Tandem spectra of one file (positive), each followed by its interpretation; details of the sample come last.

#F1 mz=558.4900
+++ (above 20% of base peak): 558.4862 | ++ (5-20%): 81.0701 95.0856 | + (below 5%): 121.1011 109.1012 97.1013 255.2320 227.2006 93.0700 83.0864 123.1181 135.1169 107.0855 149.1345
Small ions: 109.1012 C8H13+, 107.0855 C8H11+, 97.1013 C7H13+, 95.0856 C7H11+, 93.0700 C7H9+, 83.0864 C6H11+, 81.0701 C6H9+. Candidate ion formulas, none certain: C36H64NO3+ (69% of fragment height). Eluted at 568 s.

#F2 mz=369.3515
+++ (above 20% of base peak): 324.3259 147.1169 [C11H15+] 325.3293 161.1326 [C12H17+] 109.1012 [C8H13+] 95.0855 [C7H11+] | ++ (5-20%): 369.3542 [C27H45+ (precursor)] 135.1167 81.0700 [C6H9+] 149.1324 [C11H17+] 97.1012 [C7H13+] 123.1169 83.0856 [C6H11+] 175.1484 [C13H19+]
The ion is C27H45+. Likely class: Steroids and steroid derivatives. Confidence 0.99. Eluted at 568 s.

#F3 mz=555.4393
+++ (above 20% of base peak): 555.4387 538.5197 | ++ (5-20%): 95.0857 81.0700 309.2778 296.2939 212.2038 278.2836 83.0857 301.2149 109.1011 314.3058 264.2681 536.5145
Ion formula probably C34H60NaO4+. This ion alone may not settle the call. Eluted at 568 s.

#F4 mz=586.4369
+++ (above 20% of base peak): 474.3133 [C28H45NO3P+] 418.2506 [C24H37NO3P+] 530.3756 [C32H53NO3P+ (C4H8 lost)] 475.3166 362.1881 [C20H29NO3P+] | ++ (5-20%): 586.4365 [C36H61NO3P+ (precursor)] 531.3790 306.1247 [C16H21NO3P+] 419.2541 363.1912 227.2007 241.2160 | + (below 5%): 282.1616
C36H61NO3P+; most likely C36H60NO3P as [M+H]+. No structure assigned. Confidence 0.82. Eluted at 570 s.
Candidates for C36H60NO3P [M+H]+, with the chance of each: CCCCN(CCCC)P(=O)(Oc1ccc(C(C)(C)C)cc1C(C)(C)C)Oc1ccc(C(C)(C)C)cc1C(C)(C)C (in silico) (11%); CC(C)(C)c1cc(C(C)(C)C)c(OP(N)(=O)Oc2c(C(C)(C)C)cc(C(C)(C)C)cc2C(C)(C)C)c(C(C)(C)C)c1 (in silico) (3%); other (86%)

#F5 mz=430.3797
+++ (above 20% of base peak): 165.0911 430.3801 164.0833 | ++ (5-20%): 166.0944 205.1224 163.1118 | + (below 5%): 177.0910
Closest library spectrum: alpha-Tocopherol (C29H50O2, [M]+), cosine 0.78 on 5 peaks; too weak to name it. Eluted at 570 s.

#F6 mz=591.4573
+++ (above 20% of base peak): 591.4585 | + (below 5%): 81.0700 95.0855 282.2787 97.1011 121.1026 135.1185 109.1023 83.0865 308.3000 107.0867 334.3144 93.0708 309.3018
Ion formula probably C34H64NaO6+. A better scan would help confirm this. Eluted at 572 s.

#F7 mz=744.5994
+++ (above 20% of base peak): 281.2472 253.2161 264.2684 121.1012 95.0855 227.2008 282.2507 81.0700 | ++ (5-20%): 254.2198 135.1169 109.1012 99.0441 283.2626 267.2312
Candidate ion formulas, none certain: C42H82NO9+ (84% of fragment height). The first would be C42H81NO9 as [M+H]+. Under C42H82NO9+: peaks explained: 283.2626 C18H35O2+, 281.2472 C18H33O2+, 267.2312 C17H31O2+, 264.2684 C18H34N+, 253.2161 C16H29O2+, 227.2008 C14H27O2+, 109.1012 C8H13+, 99.0441 C5H7O2+, 95.0855 C7H11+, 81.0700 C6H9+. Eluted at 573 s.

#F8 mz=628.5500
+++ (above 20% of base peak): 593.5143 [C37H69O5+ (H2O + NH3 lost)] 255.2318 [C16H31O2+] 313.2731 [C19H37O3+] 227.2008 [C14H27O2+] 594.5172 253.2161 [C16H29O2+] 95.0856 [C7H11+] 281.2471 [C18H33O2+] 355.2848 [C21H39O4+] 81.0700 [C6H9+] 109.1012 [C8H13+] 341.3055 [C21H41O3+] 83.0857 [C6H11+] | ++ (5-20%): 97.1013 [C7H13+]
Ion formula probably C37H74NO6+. Eluted at 573 s.

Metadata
Listed for the study as a whole: Homo sapiens, Propionibacterium acnes
Mass spectrometer: Q Exactive
Preparation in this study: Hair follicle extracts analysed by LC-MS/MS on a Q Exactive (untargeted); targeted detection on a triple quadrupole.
Project: hair follicles propimycin detection
Keywords: skin, hair follicles, antibiotics, propimycin, cyclic peptide
MassIVE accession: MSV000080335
